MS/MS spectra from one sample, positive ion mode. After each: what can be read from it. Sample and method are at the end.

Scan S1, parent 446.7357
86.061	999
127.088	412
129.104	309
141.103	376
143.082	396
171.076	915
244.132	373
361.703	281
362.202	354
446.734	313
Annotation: Small ions: 171.076 C7H11N2O3+, 127.088 C6H11N2O+, 86.061 C4H8NO+. Elutes at 134 s.

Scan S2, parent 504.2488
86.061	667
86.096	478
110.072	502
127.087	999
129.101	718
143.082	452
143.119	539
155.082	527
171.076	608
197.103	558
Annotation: Small ions: 143.119 C7H15N2O+, 143.082 C6H11N2O2+, 127.087 C6H11N2O+, 86.096 C5H12N+, 86.061 C4H8NO+. Elutes at 135 s.

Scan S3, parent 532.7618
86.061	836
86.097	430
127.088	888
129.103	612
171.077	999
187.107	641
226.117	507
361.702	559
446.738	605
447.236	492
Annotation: Small ions: 171.077 C7H11N2O3+, 129.103 C6H13N2O+, 127.088 C6H11N2O+, 86.097 C5H12N+, 86.061 C4H8NO+. Elutes at 136 s.

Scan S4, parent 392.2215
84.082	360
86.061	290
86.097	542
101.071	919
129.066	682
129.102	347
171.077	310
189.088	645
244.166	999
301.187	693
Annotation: Small ions: 171.077 C7H11N2O3+, 129.066 C5H9N2O2+, 101.071 C4H9N2O+, 86.097 C5H12N+, 86.061 C4H8NO+. Formula candidates: C17H34N3O5S+ (score 0.12, explains 80%). Elutes at 136 s.

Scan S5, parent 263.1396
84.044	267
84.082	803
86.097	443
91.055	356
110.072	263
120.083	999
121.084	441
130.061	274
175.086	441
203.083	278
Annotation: Ion formula C14H19N2O3+; adduct and structure open. This scan alone may not settle the call. Elutes at 140 s.

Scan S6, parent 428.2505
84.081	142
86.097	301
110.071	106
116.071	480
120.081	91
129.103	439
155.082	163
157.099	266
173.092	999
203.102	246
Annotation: Ion C19H34N5O6+, likely [M+H]+ of C19H33N5O6; structure open. (p = 0.79). Elutes at 142 s.
Ranked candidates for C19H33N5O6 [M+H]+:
CC(C)C(NC(=O)CN)C(=O)NC(C(=O)NCC(=O)N1CCCC1C(=O)O)C(C)C (in silico): 0.10
other: 0.90
Fragment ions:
m/z 173.092 C7H13N2O3+
m/z 155.082 C7H11N2O2+
m/z 129.103 C6H13N2O+
m/z 120.081 C8H10N+
m/z 116.071 C5H10NO2+
m/z 110.071 C5H8N3+
m/z 86.097 C5H12N+
m/z 84.081 C5H10N+

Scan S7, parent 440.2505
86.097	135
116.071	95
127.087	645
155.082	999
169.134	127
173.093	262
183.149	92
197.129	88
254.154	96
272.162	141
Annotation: [M+H]+ of C20H33N5O6; a weak lead is CC(C)CC(NC(=O)C1CCCN1C(=O)CN)C(=O)NCC(=O)N1CCCC1C(=O)O or something close to it. (p = 0.51). Elutes at 143 s.
Ranked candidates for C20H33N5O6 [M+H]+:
CC(C)CC(NC(=O)C1CCCN1C(=O)CN)C(=O)NCC(=O)N1CCCC1C(=O)O: 0.39
CCC(C)C(NC(=O)C1CCCN1C(=O)CN)C(=O)NCC(=O)N1CCCC1C(=O)O: 0.15
other: 0.46
Fragment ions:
m/z 272.162 C12H22N3O4+
m/z 254.154 C17H20NO+
m/z 197.129 C10H17N2O2+
m/z 183.149 C10H19N2O+
m/z 173.093 C7H13N2O3+
m/z 169.134 C9H17N2O+
m/z 155.082 C7H11N2O2+
m/z 127.087 C6H11N2O+
m/z 116.071 C5H10NO2+
m/z 86.097 C5H12N+

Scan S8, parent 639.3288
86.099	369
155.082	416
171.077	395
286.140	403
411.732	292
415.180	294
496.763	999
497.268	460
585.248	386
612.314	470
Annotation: Unassigned. Elutes at 144 s.

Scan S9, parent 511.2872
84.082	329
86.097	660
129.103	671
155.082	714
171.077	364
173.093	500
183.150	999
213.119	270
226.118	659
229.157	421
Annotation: Best ion formula, uncertain: C23H39N6O7+. (p = 0.55). Elutes at 144 s.
Fragment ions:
m/z 229.157 C14H19N3+•
m/z 213.119 C5H17N4O5+
m/z 183.150 C10H19N2O+
m/z 173.093 C7H13N2O3+
m/z 171.077 C7H11N2O3+
m/z 155.082 C7H11N2O2+
m/z 129.103 C6H13N2O+
m/z 86.097 C5H12N+
m/z 84.082 C5H10N+

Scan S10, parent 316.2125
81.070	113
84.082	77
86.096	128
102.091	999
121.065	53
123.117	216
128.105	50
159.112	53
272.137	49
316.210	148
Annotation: Ion C16H30NO5+, likely [M+H]+ of C16H29NO5; structure open. (p = 0.89). Elutes at 145 s.
Ranked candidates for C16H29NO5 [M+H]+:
COC(=O)CCC(=O)OCCN1C(C)(C)CC(O)CC1(C)C: 0.10
CC1(C)CC(OC(=O)CCCC(=O)O)CC(C)(C)N1CCO (in silico): 0.04
COC(=O)CCC(=O)OC1CC(C)(C)N(CCO)C(C)(C)C1 (in silico): 0.04
other: 0.82
Fragment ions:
m/z 316.210 C16H30NO5+ (precursor)
m/z 123.117 C9H15+
m/z 121.065 C8H9O+
m/z 102.091 C5H12NO+
m/z 86.096 C5H12N+
m/z 81.070 C6H9+

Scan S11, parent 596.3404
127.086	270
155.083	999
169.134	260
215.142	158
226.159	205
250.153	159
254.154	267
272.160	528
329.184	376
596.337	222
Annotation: Best ion formula, uncertain: C27H46N7O8+. (p = 0.59). Elutes at 147 s.
Fragment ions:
m/z 596.337 C27H46N7O8+ (precursor)
m/z 329.184 C14H25N4O5+
m/z 254.154 C17H20NO+
m/z 226.159 C16H20N+
m/z 215.142 C13H17N3+•
m/z 169.134 C9H17N2O+
m/z 155.083 C7H11N2O2+
m/z 127.086 C6H11N2O+

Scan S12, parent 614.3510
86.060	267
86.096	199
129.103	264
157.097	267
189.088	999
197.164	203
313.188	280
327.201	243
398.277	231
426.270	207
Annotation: Ion C27H48N7O9+, likely [M+H]+ of C27H47N7O9; structure open. (p = 0.87). Elutes at 148 s.
Fragment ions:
m/z 189.088 C7H13N2O4+
m/z 129.103 C6H13N2O+
m/z 86.096 C5H12N+
m/z 86.060 C4H8NO+

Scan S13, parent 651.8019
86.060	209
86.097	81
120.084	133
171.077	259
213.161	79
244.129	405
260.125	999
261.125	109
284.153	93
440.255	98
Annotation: Small ions: 171.077 C7H11N2O3+, 86.097 C5H12N+, 86.060 C4H8NO+. Elutes at 151 s.

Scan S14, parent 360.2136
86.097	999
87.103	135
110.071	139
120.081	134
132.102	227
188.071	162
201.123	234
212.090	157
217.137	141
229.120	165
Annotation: Ion C16H30N3O6+, likely [M+H]+ of C16H29N3O6; structure open. This scan alone may not settle the call. (p = 0.71). Elutes at 151 s.
Ranked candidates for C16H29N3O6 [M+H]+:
Leu-Asp-Leu, CC(C)CC(N)C(=O)NC(CC(=O)O)C(=O)NC(CC(C)C)C(=O)O: 0.16
Asp-Leu-Leu, CC(C)CC(NC(=O)C(CC(C)C)NC(=O)C(N)CC(=O)O)C(=O)O: 0.09
Leu-Asp-Ile, CCC(C)C(NC(=O)C(CC(=O)O)NC(=O)C(N)CC(C)C)C(=O)O: 0.06
Ile-Asp-Leu, CCC(C)C(N)C(=O)NC(CC(=O)O)C(=O)NC(CC(C)C)C(=O)O: 0.06
Asp-Ile-Ile, CCC(C)C(NC(=O)C(NC(=O)C(N)CC(=O)O)C(C)CC)C(=O)O: 0.05
other: 0.58
Fragment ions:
m/z 229.120 C10H17N2O4+
m/z 201.123 C9H17N2O3+
m/z 188.071 C11H10NO2+
m/z 132.102 C6H14NO2+
m/z 120.081 C8H10N+
m/z 86.097 C5H12N+

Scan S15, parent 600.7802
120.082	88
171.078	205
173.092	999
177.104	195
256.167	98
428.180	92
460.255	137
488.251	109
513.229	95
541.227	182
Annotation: Small ions: 173.092 C7H13N2O3+. Elutes at 152 s.

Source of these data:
Source: Fusobacterium nucleatum
Mass spectrometer: maXis
Study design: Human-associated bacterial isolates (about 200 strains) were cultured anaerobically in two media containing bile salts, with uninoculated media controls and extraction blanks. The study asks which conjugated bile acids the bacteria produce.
Medium: fecal culture medium with bile salts
Method: polar C18 reverse phase, positive ESI, maXis Q-ToF
Material: bacterial culture
Time: 72 h anaerobic incubation
Strain: Fusobacterium nucleatum CTI_03
Extract: methanol
Dataset: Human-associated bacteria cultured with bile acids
